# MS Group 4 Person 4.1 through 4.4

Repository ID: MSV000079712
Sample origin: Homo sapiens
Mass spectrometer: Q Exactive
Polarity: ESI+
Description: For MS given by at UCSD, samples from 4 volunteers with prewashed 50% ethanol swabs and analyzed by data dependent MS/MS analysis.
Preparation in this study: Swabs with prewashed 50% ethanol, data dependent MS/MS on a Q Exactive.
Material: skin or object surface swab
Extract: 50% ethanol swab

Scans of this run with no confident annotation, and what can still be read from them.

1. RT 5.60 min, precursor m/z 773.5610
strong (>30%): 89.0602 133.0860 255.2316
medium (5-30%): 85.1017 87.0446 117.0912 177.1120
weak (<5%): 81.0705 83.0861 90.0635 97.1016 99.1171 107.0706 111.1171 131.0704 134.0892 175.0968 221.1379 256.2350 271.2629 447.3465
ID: Peaks explained: 255.2316 C16H31O2+, 89.0602 C4H9O2+, 85.1017 C6H13+. Ion C39H81O14+, likely [M+H]+ of C39H80O14; structure open. Class: Organooxygen compounds.
Structure candidates for C39H80O14 [M+H]+, most likely first: CCCCCCCCCCCCCOCCOCCOCCOCCOCCOCCOCCOCCOCCOCCOCCOCCOCCO 29%; CC(C)CCCCCCCCCCOCCOCCOCCOCCOCCOCCOCCOCCOCCOCCOCCOCCOCCO 4%; not listed 67%

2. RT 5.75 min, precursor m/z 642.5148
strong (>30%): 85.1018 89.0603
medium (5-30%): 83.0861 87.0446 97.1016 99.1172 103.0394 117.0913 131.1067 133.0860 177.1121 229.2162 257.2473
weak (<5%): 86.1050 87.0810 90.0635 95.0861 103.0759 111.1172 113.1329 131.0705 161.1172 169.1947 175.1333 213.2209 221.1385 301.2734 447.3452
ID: Peaks explained: 89.0603 C4H9O2+, 85.1018 C6H13+. Ion C33H72NO10+, likely [M+NH4]+ of C33H68O10; structure open. Class: Organooxygen compounds.
Structure candidates for C33H68O10 [M+NH4]+, most likely first: CCCCCCCCCCCCOCCOCCOCCOCCOCCOCCOCCOCCOCCOC(C)C 17%; not listed 83%

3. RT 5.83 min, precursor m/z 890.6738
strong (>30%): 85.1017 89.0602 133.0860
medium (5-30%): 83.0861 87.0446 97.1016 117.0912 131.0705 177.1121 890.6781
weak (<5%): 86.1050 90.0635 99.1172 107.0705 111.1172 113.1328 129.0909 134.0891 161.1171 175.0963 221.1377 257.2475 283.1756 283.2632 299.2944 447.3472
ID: Low-mass fragments fit 117.0912 C6H13O2+, 97.1016 C7H13+, 89.0602 C4H9O2+, 87.0446 C4H7O2+, 85.1017 C6H13+.

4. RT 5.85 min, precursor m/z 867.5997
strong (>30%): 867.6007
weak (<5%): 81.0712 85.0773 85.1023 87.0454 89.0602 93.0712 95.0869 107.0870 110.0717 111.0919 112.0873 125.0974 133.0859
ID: Composition C43H88NaO15+; not identified further. Another ion of the same compound would help confirm this.

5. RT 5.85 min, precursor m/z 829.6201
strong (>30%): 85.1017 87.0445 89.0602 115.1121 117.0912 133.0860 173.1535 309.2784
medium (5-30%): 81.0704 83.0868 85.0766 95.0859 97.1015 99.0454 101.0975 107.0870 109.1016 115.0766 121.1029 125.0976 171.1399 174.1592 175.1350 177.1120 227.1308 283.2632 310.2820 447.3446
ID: Best ion formula, uncertain: C43H89O14+. Another ion of the same compound would help confirm this.

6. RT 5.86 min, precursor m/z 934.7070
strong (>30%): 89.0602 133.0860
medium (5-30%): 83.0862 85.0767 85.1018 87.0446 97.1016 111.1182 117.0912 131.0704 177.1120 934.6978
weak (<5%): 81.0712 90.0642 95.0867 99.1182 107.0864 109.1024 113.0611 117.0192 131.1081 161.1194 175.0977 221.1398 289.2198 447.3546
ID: Peaks explained: 89.0602 C4H9O2+, 87.0446 C4H7O2+. Ion C47H100NO16+, likely [M+NH4]+ of C47H96O16; structure open.

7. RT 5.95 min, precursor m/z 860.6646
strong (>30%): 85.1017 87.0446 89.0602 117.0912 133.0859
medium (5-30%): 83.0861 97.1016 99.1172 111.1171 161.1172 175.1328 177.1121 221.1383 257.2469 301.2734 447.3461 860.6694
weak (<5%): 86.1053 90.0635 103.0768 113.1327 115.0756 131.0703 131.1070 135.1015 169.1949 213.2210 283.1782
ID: Peaks explained: 89.0602 C4H9O2+, 85.1017 C6H13+. Tentatively CCCCCCCCCCCCCCCCCCOCCOCCOCCOCCOCCOCCOCCOCCOCCOCCOCCOCCOCCO or a related isomer (C44H90O14, [M+NH4]+). Class: Organooxygen compounds.

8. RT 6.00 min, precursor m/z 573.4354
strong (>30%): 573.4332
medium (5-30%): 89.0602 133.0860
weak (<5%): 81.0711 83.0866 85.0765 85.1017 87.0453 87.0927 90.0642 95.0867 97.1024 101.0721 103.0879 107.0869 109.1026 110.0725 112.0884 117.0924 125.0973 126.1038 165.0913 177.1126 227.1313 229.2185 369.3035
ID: Ion C30H62NaO8+, likely [M+Na]+ of C30H62O8; structure open. Another ion of the same compound would help confirm this.

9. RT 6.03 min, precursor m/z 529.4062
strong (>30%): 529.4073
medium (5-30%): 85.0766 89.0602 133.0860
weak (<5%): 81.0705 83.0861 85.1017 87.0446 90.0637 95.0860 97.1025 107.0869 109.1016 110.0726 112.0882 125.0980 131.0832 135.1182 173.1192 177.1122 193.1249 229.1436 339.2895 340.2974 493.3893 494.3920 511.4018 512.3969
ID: Best ion formula, uncertain: C28H58NaO7+. Another ion of the same compound would help confirm this.

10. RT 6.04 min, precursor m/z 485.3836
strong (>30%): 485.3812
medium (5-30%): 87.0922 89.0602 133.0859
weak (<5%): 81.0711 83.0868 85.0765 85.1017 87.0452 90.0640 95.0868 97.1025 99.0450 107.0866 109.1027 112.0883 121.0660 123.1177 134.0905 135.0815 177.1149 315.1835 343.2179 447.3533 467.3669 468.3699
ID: Low-mass fragments fit 89.0602 C4H9O2+, 87.0922 C4H11N2+, 85.1017 C6H13+, 85.0765 C4H9N2+.

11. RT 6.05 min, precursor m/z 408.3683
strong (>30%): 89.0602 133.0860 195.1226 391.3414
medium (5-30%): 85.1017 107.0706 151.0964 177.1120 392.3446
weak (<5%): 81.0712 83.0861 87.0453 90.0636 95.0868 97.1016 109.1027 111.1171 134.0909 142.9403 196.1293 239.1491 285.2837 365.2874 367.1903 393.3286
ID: Precursor loses NH3 to 391.3414. Main product ions: 391.3414 C22H47O5+, 195.1226 C8H19O5+, 151.0964 C6H15O4+, 107.0706 C4H11O3+, 97.1016 C7H13+, 85.1017 C6H13+. Tentatively 2-[2-[2-(2-tetradecoxyethoxy)ethoxy]ethoxy]ethanol, CCCCCCCCCCCCCCOCCOCCOCCOCCO or a related isomer (C22H46O5, [M+NH4]+). Class: Organooxygen compounds.
Structure candidates for C22H46O5 [M+NH4]+, most likely first: 2-[2-[2-(2-tetradecoxyethoxy)ethoxy]ethoxy]ethanol, CCCCCCCCCCCCCCOCCOCCOCCOCCO 69%; not listed 31%

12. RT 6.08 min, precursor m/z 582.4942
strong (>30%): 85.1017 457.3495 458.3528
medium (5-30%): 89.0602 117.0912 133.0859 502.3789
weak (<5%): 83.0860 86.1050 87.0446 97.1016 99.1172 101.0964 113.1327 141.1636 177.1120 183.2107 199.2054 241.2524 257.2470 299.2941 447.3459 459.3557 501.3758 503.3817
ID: Best ion formula, uncertain: C31H68NO8+. This scan alone may not settle the call. Some main peaks are unassigned, so the spectrum may be mixed.

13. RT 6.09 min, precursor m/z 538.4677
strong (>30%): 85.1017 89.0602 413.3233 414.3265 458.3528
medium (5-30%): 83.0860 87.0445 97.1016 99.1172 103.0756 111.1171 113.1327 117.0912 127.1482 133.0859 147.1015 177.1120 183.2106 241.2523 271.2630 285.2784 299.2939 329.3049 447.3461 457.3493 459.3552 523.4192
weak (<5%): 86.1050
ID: Fragments: 241.2523 C16H33O+, 117.0912 C6H13O2+, 97.1016 C7H13+, 85.1017 C6H13+. Ion C29H64NO7+, likely [M+NH4]+ of C29H60O7; structure open. Class: Organooxygen compounds.
Structure candidates for C29H60O7 [M+NH4]+, most likely first: CCCCCCCCCCCCCCOCC(C)OCC(C)OCC(C)OCCOCCOCCO 30%; CCCCCCCCCCCCCCCOCC(C)OCC(C)OCCOCCOCCOCCO 4%; not listed 66%

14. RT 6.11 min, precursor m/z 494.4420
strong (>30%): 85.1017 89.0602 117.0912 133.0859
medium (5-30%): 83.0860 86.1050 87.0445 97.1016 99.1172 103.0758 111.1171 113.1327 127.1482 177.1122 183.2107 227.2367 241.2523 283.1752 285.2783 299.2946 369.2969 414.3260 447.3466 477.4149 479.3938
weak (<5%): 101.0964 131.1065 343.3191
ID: Fragments: 117.0912 C6H13O2+, 113.1327 C8H17+, 99.1172 C7H15+, 97.1016 C7H13+, 87.0445 C4H7O2+, 85.1017 C6H13+. Ion C27H60NO6+, likely [M+NH4]+ of C27H56O6; structure open.
Structure candidates for C27H56O6 [M+NH4]+, most likely first: CCCCCCCCCCCCCCOCC(C)OCC(C)OCC(C)OCCOCCO 24%; CCCCCCCCCCCCCCOCCOCCOCC(C)OCCOCCOCC (in silico) 4%; not listed 72%

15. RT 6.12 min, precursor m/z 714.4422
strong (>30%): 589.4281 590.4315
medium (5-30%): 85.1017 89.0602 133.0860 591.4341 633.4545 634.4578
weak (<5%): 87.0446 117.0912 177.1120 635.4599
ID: Low-mass fragments fit 89.0602 C4H9O2+, 85.1017 C6H13+.
